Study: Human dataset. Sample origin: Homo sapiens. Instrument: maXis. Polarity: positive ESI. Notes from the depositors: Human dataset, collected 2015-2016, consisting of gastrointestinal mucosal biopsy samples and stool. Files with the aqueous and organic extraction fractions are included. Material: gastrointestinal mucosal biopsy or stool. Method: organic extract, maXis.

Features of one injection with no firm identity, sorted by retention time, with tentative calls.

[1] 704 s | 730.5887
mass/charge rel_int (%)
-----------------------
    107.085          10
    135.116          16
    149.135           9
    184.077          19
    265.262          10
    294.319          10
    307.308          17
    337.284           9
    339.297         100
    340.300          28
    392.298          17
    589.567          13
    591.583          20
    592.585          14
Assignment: Mass differences fit C2H8NO4P to 589.567. Fragments with one fitting formula: 135.116 C10H15+, 107.085 C8H11+.

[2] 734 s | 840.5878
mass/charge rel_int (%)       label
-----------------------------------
    107.085          10    C8H11+
    109.103           9
    123.122          12
    184.076         100
    208.001          30
    265.256           9
    339.295          13
    352.292          11
    579.540           9
    654.570          17
    655.570          12
    659.609          69
    660.605           9
    778.619           9
Assignment: Ion formula probably C48H84NNaO7P+. Likely class: Glycerophospholipids. Another ion of the same compound would help confirm this. Estimated probability 0.76.

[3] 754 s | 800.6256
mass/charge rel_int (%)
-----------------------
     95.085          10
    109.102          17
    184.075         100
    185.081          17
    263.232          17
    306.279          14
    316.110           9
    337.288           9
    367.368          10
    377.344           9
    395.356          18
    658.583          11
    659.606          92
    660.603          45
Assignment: Mass differences fit C2H8NO4P to 659.606. Fragments with one fitting formula: 109.102 C8H13+, 95.085 C7H11+.
